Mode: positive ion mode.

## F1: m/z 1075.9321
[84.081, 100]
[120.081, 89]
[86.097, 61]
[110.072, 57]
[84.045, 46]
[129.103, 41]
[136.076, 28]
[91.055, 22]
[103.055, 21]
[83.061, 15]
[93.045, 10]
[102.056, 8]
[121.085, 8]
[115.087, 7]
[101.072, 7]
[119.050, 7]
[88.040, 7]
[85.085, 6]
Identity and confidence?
Fragments with one fitting formula: 120.081 C8H10N+, 115.087 C5H11N2O+, 110.072 C5H8N3+, 103.055 C8H7+, 102.056 C4H8NO2+, 101.072 C4H9N2O+, 93.045 C5H5N2+, 91.055 C7H7+, 88.040 C3H6NO2+, 86.097 C5H12N+, 84.081 C5H10N+, 84.045 C4H6NO+, 83.061 C4H7N2+. Possible markers: 120.081 (phenylalanine immonium), 110.072 (histidine immonium), 91.055 (benzyl or tropylium). No confident formula. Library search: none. Eluted at 147 s.

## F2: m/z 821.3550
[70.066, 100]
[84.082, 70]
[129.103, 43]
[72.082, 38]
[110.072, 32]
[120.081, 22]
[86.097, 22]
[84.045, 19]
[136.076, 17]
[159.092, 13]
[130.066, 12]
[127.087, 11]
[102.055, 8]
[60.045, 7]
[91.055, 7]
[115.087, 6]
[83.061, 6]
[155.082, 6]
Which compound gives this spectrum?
Fragments with one fitting formula: 159.092 C10H11N2+, 136.076 C8H10NO+, 130.066 C9H8N+, 129.103 C6H13N2O+, 127.087 C6H11N2O+, 120.081 C8H10N+, 115.087 C5H11N2O+, 110.072 C5H8N3+, 102.055 C4H8NO2+, 91.055 C7H7+, 86.097 C5H12N+, 84.082 C5H10N+, 84.045 C4H6NO+, 83.061 C4H7N2+, 72.082 C4H10N+, 70.066 C4H8N+, 60.045 C2H6NO+. Possible markers: 136.076 (tyrosine immonium), 120.081 (phenylalanine immonium), 110.072 (histidine immonium). No confident formula. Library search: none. Eluted at 147 s.

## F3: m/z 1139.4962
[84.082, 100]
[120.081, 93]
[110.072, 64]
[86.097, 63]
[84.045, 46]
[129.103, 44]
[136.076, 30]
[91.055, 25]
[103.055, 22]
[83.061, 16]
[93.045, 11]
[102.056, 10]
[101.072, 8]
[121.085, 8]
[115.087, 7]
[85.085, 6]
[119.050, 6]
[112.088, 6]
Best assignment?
Fragments with one fitting formula: 120.081 C8H10N+, 115.087 C5H11N2O+, 112.088 C5H10N3+, 110.072 C5H8N3+, 103.055 C8H7+, 102.056 C4H8NO2+, 101.072 C4H9N2O+, 93.045 C5H5N2+, 91.055 C7H7+, 86.097 C5H12N+, 84.082 C5H10N+, 84.045 C4H6NO+, 83.061 C4H7N2+. Possible markers: 120.081 (phenylalanine immonium), 110.072 (histidine immonium), 91.055 (benzyl or tropylium). No confident formula. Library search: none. Eluted at 147 s.

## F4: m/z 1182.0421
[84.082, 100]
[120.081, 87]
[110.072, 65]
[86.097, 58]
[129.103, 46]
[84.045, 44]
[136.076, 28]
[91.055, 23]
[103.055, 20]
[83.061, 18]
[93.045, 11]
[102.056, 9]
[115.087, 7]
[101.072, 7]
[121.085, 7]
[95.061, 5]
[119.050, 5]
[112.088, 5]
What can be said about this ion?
Fragments with one fitting formula: 136.076 C8H10NO+, 120.081 C8H10N+, 115.087 C5H11N2O+, 112.088 C5H10N3+, 110.072 C5H8N3+, 103.055 C8H7+, 102.056 C4H8NO2+, 101.072 C4H9N2O+, 95.061 C5H7N2+, 93.045 C5H5N2+, 91.055 C7H7+, 86.097 C5H12N+, 84.082 C5H10N+, 84.045 C4H6NO+, 83.061 C4H7N2+. Possible markers: 136.076 (tyrosine immonium), 120.081 (phenylalanine immonium), 110.072 (histidine immonium). No confident formula. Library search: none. Eluted at 148 s.

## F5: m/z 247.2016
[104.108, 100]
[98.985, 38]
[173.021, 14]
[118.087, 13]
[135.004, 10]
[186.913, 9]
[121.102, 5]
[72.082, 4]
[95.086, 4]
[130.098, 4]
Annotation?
Fragments with one fitting formula: 118.087 C5H12NO2+, 104.108 C5H14NO+. Possible markers: 104.108 (choline). No confident formula. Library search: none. Eluted at 20 s.

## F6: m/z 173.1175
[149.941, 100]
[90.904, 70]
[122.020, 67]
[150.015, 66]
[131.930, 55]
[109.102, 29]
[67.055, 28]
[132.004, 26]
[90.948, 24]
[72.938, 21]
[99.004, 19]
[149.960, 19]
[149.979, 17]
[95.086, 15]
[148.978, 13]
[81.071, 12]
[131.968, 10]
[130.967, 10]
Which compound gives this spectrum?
Tentative composition C9H17O3+. Another ion of the same compound would help confirm this. Much of the strong signal is not assigned to this ion. Eluted at 74 s.

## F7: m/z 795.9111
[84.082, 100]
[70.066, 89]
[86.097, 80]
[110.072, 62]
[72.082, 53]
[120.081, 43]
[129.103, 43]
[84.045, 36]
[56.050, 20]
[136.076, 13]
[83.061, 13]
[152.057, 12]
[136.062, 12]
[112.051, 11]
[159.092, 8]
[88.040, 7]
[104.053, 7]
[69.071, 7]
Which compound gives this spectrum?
Fragments with one fitting formula: 159.092 C10H11N2+, 136.076 C8H10NO+, 136.062 C5H6N5+, 120.081 C8H10N+, 112.051 C4H6N3O+, 110.072 C5H8N3+, 88.040 C3H6NO2+, 86.097 C5H12N+, 84.082 C5H10N+, 84.045 C4H6NO+, 83.061 C4H7N2+, 72.082 C4H10N+, 70.066 C4H8N+, 69.071 C5H9+, 56.050 C3H6N+. Possible markers: 120.081 (phenylalanine immonium), 110.072 (histidine immonium), 84.082 (lysine or pipecolate immonium). No confident formula. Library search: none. Eluted at 153 s.

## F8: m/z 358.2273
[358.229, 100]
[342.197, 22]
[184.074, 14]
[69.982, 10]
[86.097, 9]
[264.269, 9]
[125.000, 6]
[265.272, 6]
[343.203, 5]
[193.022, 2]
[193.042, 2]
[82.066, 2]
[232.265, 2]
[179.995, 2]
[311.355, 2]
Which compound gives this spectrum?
Fragments with one fitting formula: 86.097 C5H12N+, 82.066 C5H8N+. No confident formula. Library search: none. Eluted at 255 s.

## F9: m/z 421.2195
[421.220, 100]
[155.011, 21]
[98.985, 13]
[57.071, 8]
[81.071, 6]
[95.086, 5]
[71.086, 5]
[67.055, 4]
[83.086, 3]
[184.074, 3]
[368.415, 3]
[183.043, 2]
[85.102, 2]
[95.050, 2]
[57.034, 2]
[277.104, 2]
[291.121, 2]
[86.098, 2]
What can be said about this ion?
Fragments with one fitting formula: 95.086 C7H11+, 95.050 C6H7O+, 86.098 C5H12N+, 85.102 C6H13+, 83.086 C6H11+, 81.071 C6H9+, 71.086 C5H11+, 67.055 C5H7+, 57.071 C4H9+, 57.034 C3H5O+. Candidate ion formulas, none certain: C21H34NaO7+ (score 0.25, explains 82%). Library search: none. Eluted at 162 s.

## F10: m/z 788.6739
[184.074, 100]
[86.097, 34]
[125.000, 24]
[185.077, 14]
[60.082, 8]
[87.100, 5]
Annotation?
Fragments with one fitting formula: 86.097 C5H12N+, 60.082 C3H10N+. No confident formula. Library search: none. Eluted at 273 s.

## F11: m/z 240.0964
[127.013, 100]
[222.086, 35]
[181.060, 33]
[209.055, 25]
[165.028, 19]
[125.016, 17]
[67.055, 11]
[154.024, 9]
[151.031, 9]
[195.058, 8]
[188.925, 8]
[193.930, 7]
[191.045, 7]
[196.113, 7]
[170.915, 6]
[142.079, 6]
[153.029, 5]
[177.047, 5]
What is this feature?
Tentative composition C13H17ClNO+. What was isolated is the M+2 isotope of that ion. Eluted at 39 s.

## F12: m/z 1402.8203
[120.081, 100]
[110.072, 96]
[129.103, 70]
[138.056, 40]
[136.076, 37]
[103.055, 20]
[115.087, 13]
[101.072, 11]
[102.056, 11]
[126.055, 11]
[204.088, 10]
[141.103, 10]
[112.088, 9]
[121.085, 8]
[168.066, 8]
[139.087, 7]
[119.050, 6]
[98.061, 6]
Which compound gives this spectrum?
Fragments with one fitting formula: 138.056 C7H8NO2+, 136.076 C8H10NO+, 129.103 C6H13N2O+, 126.055 C6H8NO2+, 120.081 C8H10N+, 115.087 C5H11N2O+, 112.088 C5H10N3+, 110.072 C5H8N3+, 103.055 C8H7+, 102.056 C4H8NO2+, 101.072 C4H9N2O+, 98.061 C5H8NO+. Possible markers: 136.076 (tyrosine immonium), 120.081 (phenylalanine immonium), 110.072 (histidine immonium). No confident formula. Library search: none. Eluted at 152 s.

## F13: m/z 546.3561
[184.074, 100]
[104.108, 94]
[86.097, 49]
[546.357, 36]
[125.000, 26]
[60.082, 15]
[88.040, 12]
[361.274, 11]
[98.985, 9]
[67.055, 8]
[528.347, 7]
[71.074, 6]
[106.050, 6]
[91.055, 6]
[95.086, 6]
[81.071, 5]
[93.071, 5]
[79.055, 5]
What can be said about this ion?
Tentatively the lipid LPC 20:3 (C28H52NO7P, [M+H]+). Eluted at 179 s.
Assigned peaks: m/z 60.082 C3H10N+ | m/z 67.055 C5H7+ | m/z 79.055 C6H7+ | m/z 81.071 C6H9+ | m/z 86.097 C5H12N+ | m/z 88.040 C3H6NO2+ | m/z 91.055 C7H7+ | m/z 93.071 C7H9+ | m/z 95.086 C7H11+ | m/z 98.985 H4O4P+ | m/z 104.108 C5H14NO+ | m/z 106.050 C3H8NO3+ | m/z 125.000 C2H6O4P+ | m/z 184.074 C5H15NO4P+ | m/z 528.347 C28H51NO6P+ loss of H2O | m/z 546.357 C28H53NO7P+ precursor

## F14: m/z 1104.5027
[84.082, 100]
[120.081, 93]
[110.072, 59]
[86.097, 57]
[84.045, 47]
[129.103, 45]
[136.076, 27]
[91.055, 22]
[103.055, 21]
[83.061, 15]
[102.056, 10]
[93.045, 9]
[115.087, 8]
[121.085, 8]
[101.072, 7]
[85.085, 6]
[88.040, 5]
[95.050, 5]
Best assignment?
Fragments with one fitting formula: 120.081 C8H10N+, 115.087 C5H11N2O+, 110.072 C5H8N3+, 103.055 C8H7+, 102.056 C4H8NO2+, 101.072 C4H9N2O+, 95.050 C6H7O+, 93.045 C5H5N2+, 91.055 C7H7+, 88.040 C3H6NO2+, 86.097 C5H12N+, 84.082 C5H10N+, 84.045 C4H6NO+, 83.061 C4H7N2+. Possible markers: 120.081 (phenylalanine immonium), 110.072 (histidine immonium), 91.055 (benzyl or tropylium). No confident formula. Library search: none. Eluted at 147 s.

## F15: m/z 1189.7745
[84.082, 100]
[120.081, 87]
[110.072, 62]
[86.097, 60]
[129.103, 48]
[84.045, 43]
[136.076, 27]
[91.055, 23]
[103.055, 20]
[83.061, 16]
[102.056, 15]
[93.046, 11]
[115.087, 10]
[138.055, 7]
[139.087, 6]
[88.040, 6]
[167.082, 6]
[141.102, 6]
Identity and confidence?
Fragments with one fitting formula: 136.076 C8H10NO+, 120.081 C8H10N+, 115.087 C5H11N2O+, 110.072 C5H8N3+, 103.055 C8H7+, 102.056 C4H8NO2+, 93.046 C5H5N2+, 91.055 C7H7+, 88.040 C3H6NO2+, 86.097 C5H12N+, 84.082 C5H10N+, 84.045 C4H6NO+, 83.061 C4H7N2+. Possible markers: 136.076 (tyrosine immonium), 120.081 (phenylalanine immonium), 110.072 (histidine immonium). No confident formula. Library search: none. Eluted at 363 s.

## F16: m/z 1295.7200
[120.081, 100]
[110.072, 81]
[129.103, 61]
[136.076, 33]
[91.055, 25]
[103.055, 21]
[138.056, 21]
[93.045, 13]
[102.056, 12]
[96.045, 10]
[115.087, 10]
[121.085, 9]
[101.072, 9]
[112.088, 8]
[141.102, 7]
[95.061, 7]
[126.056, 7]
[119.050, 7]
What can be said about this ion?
Fragments with one fitting formula: 138.056 C7H8NO2+, 136.076 C8H10NO+, 129.103 C6H13N2O+, 126.056 C6H8NO2+, 120.081 C8H10N+, 115.087 C5H11N2O+, 112.088 C5H10N3+, 110.072 C5H8N3+, 103.055 C8H7+, 102.056 C4H8NO2+, 101.072 C4H9N2O+, 96.045 C5H6NO+, 95.061 C5H7N2+, 93.045 C5H5N2+, 91.055 C7H7+. Possible markers: 136.076 (tyrosine immonium), 120.081 (phenylalanine immonium), 110.072 (histidine immonium). No confident formula. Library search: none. Eluted at 152 s.

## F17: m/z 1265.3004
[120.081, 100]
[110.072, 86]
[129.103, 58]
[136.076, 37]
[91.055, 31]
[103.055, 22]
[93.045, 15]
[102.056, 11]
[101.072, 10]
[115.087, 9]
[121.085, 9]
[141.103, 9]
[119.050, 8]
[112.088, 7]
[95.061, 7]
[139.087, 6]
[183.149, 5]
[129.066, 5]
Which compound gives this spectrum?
Fragments with one fitting formula: 129.103 C6H13N2O+, 129.066 C5H9N2O2+, 120.081 C8H10N+, 115.087 C5H11N2O+, 112.088 C5H10N3+, 110.072 C5H8N3+, 103.055 C8H7+, 102.056 C4H8NO2+, 101.072 C4H9N2O+, 95.061 C5H7N2+, 93.045 C5H5N2+, 91.055 C7H7+. Possible markers: 120.081 (phenylalanine immonium), 110.072 (histidine immonium), 91.055 (benzyl or tropylium). No confident formula. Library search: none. Eluted at 149 s.

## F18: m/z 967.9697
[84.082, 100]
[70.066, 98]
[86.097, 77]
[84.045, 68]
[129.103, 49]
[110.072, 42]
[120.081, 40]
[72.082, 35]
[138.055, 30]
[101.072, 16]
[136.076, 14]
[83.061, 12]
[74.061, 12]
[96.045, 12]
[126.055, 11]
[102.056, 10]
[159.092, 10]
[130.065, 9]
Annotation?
Fragments with one fitting formula: 136.076 C8H10NO+, 130.065 C9H8N+, 129.103 C6H13N2O+, 126.055 C6H8NO2+, 120.081 C8H10N+, 110.072 C5H8N3+, 102.056 C4H8NO2+, 101.072 C4H9N2O+, 96.045 C5H6NO+, 86.097 C5H12N+, 84.082 C5H10N+, 84.045 C4H6NO+, 83.061 C4H7N2+, 74.061 C3H8NO+, 72.082 C4H10N+, 70.066 C4H8N+. Possible markers: 120.081 (phenylalanine immonium), 110.072 (histidine immonium), 86.097 (leucine or isoleucine immonium). No confident formula. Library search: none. Eluted at 154 s.

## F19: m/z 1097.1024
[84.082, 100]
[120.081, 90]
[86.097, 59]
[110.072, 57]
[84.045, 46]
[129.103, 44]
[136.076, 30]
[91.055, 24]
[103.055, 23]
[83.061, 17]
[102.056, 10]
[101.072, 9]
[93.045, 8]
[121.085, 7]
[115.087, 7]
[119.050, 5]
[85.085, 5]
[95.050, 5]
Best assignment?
Fragments with one fitting formula: 120.081 C8H10N+, 115.087 C5H11N2O+, 110.072 C5H8N3+, 103.055 C8H7+, 102.056 C4H8NO2+, 101.072 C4H9N2O+, 95.050 C6H7O+, 93.045 C5H5N2+, 91.055 C7H7+, 86.097 C5H12N+, 84.082 C5H10N+, 84.045 C4H6NO+, 83.061 C4H7N2+. Possible markers: 120.081 (phenylalanine immonium), 110.072 (histidine immonium), 91.055 (benzyl or tropylium). No confident formula. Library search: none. Eluted at 148 s.

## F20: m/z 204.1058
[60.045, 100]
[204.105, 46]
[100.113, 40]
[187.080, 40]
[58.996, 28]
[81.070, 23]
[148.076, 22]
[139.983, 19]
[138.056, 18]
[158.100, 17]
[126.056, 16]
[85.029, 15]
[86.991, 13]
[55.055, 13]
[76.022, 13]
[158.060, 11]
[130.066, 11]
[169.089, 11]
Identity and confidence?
Ion C9H18NO2S+, likely [M+H]+ of C9H17NO2S; structure open. Class: Carboxylic acids and derivatives. Eluted at 142 s.
Assigned peaks: m/z 55.055 C4H7+ loss of C5H11NO2S | m/z 58.996 C2H3S+ loss of C7H15NO2 | m/z 60.045 C2H6NO+ loss of C7H12OS | m/z 76.022 C2H6NS+ loss of C7H12O2 | m/z 81.070 C6H9+ loss of C3H9NO2S | m/z 85.029 C4H5O2+ loss of C5H13NS | m/z 86.991 C3H3OS+ loss of C6H15NO | m/z 100.113 C6H14N+ loss of C3H4O2S | m/z 126.056 C6H8NO2+ loss of C3H10S | m/z 158.100 C8H16NS+ loss of CH2O2 | m/z 187.080 C9H15O2S+ loss of NH3 | m/z 204.105 C9H18NO2S+ precursor
Chance of each structure for C9H17NO2S [M+H]+: 2-pentyl-1,3-thiazolidine-4-carboxylic acid, CCCCCC1NC(C(=O)O)CS1: 0.50 | 2-pentan-2-yl-1,3-thiazolidine-4-carboxylic acid, CCCC(C)C1NC(C(=O)O)CS1: 0.06 | something else: 0.44

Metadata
Instrument: Q Exactive Plus
Sample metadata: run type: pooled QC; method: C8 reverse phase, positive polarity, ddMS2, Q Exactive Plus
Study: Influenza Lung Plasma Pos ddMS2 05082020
